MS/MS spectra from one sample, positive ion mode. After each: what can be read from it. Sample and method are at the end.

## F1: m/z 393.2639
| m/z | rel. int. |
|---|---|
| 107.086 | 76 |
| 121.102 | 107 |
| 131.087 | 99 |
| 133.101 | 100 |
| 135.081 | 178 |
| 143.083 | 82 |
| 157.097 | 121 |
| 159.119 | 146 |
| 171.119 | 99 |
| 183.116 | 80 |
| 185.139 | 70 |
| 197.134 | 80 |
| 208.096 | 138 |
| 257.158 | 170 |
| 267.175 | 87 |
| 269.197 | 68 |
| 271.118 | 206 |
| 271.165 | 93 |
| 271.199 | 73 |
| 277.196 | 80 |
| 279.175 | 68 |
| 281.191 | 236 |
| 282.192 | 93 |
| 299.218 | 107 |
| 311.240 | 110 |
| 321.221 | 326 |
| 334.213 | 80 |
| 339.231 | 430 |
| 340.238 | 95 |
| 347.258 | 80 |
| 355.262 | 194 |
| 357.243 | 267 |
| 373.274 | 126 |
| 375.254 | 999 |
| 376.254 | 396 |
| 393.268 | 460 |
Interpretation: Ion C23H37O5+, likely [M+H]+ of C23H36O5; structure open. Likely class: Steroids and steroid derivatives. Elutes at 4.7 min.
Peak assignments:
m/z 107.086 C8H11+
m/z 133.101 C10H13+
m/z 135.081 C9H11O+
m/z 183.116 C14H15+
m/z 279.175 C20H23O+
m/z 321.221 C23H29O+
m/z 339.231 C23H31O2+
m/z 347.258 C22H35O3+
m/z 357.243 C23H33O3+
m/z 375.254 C23H35O4+
m/z 393.268 C23H37O5+ precursor

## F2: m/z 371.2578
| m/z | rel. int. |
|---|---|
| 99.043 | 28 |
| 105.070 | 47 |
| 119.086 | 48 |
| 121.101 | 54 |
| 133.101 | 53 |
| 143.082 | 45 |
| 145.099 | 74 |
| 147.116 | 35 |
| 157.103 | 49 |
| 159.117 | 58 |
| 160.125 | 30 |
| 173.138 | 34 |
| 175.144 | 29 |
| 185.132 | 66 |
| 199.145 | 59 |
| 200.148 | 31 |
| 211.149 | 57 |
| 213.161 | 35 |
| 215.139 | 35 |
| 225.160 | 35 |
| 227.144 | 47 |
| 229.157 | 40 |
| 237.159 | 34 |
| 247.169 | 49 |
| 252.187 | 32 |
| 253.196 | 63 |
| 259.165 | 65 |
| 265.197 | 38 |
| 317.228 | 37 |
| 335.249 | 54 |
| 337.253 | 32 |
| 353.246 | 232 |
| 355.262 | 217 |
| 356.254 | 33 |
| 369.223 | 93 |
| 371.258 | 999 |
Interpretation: Composition C24H35O3+; not identified further. Elutes at 4.7 min.

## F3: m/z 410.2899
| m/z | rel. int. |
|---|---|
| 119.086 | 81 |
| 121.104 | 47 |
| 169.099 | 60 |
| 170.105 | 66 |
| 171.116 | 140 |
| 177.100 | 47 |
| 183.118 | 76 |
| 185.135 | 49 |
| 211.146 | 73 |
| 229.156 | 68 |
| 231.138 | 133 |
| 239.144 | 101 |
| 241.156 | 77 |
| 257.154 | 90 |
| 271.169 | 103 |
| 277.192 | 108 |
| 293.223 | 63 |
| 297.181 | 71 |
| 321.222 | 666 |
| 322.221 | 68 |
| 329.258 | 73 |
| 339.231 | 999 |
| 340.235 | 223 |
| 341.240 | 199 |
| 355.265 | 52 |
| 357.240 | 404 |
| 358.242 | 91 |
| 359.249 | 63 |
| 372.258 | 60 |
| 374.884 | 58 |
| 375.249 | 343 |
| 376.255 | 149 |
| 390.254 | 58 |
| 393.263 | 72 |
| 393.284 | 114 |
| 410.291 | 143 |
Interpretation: Composition C23H40NO5+; not identified further. This scan alone may not settle the call. Elutes at 4.6 min.

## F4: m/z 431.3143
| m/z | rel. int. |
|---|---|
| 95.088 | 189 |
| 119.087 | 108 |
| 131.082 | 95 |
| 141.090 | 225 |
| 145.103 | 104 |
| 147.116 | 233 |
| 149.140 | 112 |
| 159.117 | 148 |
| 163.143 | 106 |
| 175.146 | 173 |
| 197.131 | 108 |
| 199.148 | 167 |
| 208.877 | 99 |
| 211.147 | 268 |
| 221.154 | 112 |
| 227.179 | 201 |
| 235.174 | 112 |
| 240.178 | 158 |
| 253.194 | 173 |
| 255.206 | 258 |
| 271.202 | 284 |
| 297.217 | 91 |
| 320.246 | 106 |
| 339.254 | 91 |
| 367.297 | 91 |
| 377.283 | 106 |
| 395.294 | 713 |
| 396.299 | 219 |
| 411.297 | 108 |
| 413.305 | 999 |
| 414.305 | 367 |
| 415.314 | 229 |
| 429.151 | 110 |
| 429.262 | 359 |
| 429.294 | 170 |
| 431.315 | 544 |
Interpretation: Composition C27H43O4+; not identified further. Elutes at 4.5 min.

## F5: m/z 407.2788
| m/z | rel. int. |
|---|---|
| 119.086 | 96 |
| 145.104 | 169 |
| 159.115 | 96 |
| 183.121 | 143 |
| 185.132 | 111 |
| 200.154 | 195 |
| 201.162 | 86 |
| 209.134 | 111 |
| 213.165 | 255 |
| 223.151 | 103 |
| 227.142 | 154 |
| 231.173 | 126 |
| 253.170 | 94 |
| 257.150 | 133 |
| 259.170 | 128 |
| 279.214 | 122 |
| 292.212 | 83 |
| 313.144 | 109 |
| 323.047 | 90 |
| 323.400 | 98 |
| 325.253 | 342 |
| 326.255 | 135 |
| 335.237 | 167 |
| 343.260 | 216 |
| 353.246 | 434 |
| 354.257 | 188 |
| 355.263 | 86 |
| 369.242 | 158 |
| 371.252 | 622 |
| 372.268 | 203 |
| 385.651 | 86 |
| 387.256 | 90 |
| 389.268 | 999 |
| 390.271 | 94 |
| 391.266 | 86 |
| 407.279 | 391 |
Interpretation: Composition C24H39O5+; not identified further. Elutes at 4.5 min.

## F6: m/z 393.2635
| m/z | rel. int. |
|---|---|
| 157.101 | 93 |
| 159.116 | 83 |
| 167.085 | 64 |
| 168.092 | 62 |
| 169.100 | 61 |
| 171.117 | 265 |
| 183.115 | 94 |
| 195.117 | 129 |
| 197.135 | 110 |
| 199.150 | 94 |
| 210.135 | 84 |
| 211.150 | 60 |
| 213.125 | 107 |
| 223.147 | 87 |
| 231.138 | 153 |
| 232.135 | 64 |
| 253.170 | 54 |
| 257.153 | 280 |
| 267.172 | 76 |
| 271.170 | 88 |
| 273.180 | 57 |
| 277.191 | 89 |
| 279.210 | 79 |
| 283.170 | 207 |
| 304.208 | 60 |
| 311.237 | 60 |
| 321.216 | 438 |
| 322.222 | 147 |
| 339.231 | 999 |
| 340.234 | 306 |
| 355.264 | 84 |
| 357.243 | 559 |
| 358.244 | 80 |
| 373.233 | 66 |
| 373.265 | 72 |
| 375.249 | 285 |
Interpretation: Ion C23H37O5+, likely [M+H]+ of C23H36O5; structure open. Likely class: Steroids and steroid derivatives. This scan alone may not settle the call. Elutes at 4.6 min.
Chance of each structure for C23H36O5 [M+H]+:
20,22-dihydrodigoxigenin, CC12CCC(O)CC1CCC1C2CC(O)C2(C)C(C3COC(=O)C3)CCC12O, p=6%
CC(CC(=O)O)C1CCC2C3C(=O)CC4CC(O)CCC4(C)C3CC(O)C12C, p=6%
something else, p=88%
Peak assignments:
m/z 157.101 C12H13+
m/z 159.116 C12H15+
m/z 167.085 C13H11+
m/z 171.117 C13H15+
m/z 195.117 C15H15+
m/z 231.138 C15H19O2+
m/z 279.210 C21H27+
m/z 311.237 C22H31O+
m/z 339.231 C23H31O2+
m/z 357.243 C23H33O3+

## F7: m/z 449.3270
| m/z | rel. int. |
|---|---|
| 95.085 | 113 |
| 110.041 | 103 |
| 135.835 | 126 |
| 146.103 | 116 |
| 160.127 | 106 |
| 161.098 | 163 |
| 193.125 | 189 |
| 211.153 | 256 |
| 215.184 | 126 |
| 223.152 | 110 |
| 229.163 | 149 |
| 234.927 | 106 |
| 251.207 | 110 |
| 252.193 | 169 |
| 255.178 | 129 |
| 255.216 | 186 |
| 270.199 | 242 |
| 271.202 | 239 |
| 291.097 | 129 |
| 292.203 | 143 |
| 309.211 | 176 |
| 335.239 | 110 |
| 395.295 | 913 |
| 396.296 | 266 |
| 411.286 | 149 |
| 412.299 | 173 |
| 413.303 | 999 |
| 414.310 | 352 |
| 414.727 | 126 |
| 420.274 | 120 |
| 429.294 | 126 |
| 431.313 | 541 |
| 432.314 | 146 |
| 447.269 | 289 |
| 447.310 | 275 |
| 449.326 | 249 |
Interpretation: Tentative composition C27H45O5+. Elutes at 4.5 min.

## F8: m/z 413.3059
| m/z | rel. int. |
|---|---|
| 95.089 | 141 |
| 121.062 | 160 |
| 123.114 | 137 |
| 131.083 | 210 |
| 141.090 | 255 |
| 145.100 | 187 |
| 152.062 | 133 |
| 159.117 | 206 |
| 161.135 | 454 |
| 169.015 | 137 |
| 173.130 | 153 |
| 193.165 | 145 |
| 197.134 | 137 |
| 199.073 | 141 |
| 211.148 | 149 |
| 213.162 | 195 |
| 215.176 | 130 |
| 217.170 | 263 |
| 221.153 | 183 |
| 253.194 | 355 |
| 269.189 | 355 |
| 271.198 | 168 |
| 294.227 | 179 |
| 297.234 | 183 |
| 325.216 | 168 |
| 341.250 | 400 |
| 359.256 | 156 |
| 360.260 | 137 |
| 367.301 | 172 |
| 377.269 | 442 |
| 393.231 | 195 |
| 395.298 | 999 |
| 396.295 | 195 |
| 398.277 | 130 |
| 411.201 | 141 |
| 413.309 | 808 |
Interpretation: Neutral losses: CH2O2 to 367.301. By mass alone: 159.117 C12H15+. Formula: undetermined. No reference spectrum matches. Elutes at 4.5 min.

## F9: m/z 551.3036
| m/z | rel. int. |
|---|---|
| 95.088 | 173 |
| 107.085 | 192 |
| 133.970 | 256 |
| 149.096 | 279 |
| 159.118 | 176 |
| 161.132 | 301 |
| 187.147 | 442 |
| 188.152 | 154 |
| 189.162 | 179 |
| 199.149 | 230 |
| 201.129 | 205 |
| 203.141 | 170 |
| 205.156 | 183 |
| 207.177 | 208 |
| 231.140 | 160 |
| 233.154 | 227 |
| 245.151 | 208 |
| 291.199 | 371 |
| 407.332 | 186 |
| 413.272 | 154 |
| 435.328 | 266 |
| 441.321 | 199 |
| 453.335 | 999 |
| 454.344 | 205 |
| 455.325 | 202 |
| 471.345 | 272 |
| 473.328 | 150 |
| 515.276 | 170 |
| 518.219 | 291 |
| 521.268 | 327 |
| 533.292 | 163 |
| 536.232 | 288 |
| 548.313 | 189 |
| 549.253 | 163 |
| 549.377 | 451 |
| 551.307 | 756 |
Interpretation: Neutral losses: H2O to 533.292. By mass alone: 161.132 C12H17+, 149.096 C10H13O+, 107.085 C8H11+. Formula: undetermined. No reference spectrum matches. Elutes at 4.6 min.

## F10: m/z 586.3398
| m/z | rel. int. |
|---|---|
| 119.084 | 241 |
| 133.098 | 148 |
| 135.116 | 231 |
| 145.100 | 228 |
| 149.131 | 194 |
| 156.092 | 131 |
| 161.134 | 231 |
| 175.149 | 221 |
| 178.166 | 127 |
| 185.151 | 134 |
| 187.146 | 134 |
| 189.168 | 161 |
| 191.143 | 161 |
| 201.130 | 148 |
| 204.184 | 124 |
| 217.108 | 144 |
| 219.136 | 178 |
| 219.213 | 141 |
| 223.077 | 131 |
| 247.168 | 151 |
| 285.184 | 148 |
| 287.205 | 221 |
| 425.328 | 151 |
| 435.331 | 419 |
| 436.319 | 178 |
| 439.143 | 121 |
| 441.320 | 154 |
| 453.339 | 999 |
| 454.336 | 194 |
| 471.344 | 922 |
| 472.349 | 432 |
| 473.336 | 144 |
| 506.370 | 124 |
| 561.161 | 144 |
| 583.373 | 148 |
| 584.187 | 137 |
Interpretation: Tentative composition C30H52NO8S+. Elutes at 4.5 min.

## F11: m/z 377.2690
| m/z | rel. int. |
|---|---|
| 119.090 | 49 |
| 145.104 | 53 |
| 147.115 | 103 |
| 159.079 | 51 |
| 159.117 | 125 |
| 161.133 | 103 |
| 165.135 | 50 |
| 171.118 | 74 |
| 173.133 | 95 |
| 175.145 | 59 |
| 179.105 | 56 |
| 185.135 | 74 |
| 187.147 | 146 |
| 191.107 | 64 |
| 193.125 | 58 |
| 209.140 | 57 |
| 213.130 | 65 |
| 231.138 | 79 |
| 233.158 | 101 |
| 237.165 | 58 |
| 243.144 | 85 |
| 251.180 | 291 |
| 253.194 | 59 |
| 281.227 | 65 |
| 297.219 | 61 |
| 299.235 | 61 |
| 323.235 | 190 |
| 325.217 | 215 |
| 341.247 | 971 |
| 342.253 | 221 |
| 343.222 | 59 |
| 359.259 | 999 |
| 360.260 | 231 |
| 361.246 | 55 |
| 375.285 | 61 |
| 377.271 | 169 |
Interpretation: Tentative composition C23H37O4+. Elutes at 4.5 min.
Peak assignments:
m/z 159.117 C12H15+
m/z 161.133 C12H17+
m/z 173.133 C13H17+
m/z 187.147 C14H19+
m/z 191.107 C12H15O2+
m/z 231.138 C15H19O2+
m/z 281.227 C21H29+
m/z 341.247 C23H33O2+
m/z 359.259 C23H35O3+
m/z 377.271 C23H37O4+ precursor

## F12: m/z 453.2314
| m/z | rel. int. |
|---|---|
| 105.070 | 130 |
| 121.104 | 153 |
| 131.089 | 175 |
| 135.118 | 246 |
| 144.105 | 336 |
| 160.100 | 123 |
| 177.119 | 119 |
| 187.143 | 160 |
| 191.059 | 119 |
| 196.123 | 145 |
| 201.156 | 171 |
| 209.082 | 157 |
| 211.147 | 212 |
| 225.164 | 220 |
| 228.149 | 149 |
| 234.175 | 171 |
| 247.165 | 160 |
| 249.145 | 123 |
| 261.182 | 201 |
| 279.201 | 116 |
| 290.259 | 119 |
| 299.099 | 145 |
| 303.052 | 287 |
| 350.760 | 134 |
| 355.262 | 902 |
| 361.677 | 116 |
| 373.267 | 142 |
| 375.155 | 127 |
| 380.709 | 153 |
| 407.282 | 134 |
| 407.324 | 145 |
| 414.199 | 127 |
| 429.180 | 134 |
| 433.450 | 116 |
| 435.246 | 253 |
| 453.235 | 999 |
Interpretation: By mass alone: 105.070 C8H9+. Formula: undetermined. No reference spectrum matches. Elutes at 4.7 min.

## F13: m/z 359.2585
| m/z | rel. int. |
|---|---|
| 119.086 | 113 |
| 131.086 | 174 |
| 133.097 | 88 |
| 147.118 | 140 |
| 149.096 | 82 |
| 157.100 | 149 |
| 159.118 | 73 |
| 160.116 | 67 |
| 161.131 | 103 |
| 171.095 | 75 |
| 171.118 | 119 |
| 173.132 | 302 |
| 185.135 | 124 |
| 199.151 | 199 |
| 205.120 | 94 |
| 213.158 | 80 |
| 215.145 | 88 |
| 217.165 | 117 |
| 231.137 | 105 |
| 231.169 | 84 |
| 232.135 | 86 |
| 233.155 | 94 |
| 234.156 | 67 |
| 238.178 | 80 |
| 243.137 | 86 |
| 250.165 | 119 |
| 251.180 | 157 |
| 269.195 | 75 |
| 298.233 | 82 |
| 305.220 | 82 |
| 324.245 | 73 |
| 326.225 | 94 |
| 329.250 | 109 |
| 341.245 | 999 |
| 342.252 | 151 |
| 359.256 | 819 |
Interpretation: By mass alone: 173.132 C13H17+, 149.096 C10H13O+, 133.097 C5H13N2O2+, 131.086 C10H11+, 119.086 C9H11+. Formula: undetermined. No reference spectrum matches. Elutes at 4.5 min.

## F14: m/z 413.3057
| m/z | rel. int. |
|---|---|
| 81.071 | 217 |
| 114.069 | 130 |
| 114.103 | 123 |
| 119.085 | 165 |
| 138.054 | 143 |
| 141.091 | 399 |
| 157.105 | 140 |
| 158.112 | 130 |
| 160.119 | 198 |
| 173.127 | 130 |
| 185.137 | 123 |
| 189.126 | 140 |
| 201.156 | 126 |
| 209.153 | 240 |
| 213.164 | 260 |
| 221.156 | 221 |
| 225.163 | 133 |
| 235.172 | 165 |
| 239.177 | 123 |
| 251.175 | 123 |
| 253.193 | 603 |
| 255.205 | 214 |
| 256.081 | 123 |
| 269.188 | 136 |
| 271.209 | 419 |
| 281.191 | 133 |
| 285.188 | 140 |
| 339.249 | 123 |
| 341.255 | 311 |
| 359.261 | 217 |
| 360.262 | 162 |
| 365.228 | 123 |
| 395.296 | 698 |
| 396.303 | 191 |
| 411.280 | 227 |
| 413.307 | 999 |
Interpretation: Composition C27H41O3+; not identified further. This scan alone may not settle the call. Elutes at 4.5 min.

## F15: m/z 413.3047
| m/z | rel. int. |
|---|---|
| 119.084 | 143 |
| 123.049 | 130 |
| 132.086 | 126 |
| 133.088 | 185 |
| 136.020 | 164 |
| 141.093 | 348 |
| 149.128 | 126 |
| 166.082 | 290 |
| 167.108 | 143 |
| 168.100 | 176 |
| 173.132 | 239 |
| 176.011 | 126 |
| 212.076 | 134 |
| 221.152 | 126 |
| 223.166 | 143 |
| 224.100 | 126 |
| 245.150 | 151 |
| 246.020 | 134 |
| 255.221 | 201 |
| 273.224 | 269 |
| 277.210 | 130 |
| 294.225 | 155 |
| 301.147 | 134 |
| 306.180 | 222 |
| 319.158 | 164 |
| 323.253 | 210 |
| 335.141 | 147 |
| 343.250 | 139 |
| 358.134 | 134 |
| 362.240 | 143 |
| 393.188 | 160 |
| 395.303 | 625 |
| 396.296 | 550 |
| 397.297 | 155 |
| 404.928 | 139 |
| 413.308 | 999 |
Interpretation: By mass alone: 173.132 C13H17+, 149.128 C6H17N2O2+. Formula: undetermined. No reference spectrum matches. Elutes at 4.5 min.

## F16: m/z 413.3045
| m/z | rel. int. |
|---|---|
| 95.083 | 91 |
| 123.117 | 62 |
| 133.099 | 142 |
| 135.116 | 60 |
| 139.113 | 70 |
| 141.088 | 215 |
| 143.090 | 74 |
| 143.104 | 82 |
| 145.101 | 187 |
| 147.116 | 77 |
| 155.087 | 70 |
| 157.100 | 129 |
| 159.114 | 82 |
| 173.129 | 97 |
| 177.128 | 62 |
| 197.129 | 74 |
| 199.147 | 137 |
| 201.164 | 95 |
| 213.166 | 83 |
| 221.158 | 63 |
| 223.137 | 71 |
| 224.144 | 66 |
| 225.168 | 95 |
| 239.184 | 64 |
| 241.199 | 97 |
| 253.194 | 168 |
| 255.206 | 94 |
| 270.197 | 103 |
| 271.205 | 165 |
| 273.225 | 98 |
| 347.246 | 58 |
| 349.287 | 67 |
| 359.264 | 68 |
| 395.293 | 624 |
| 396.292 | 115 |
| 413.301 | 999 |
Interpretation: By mass alone: 173.129 C8H17N2O2+, 145.101 C11H13+, 135.116 C10H15+, 123.117 C9H15+. Formula: undetermined. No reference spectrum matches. Elutes at 4.5 min.

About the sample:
Species: Mus musculus
Instrument: maXis
Preparation in this study: Tissue and fecal extracts in solvent, with extraction solvent blanks, pooled QC and dilution series; LC-MS on a maXis QTOF.
Dataset: CalTech murine model autism study
MassIVE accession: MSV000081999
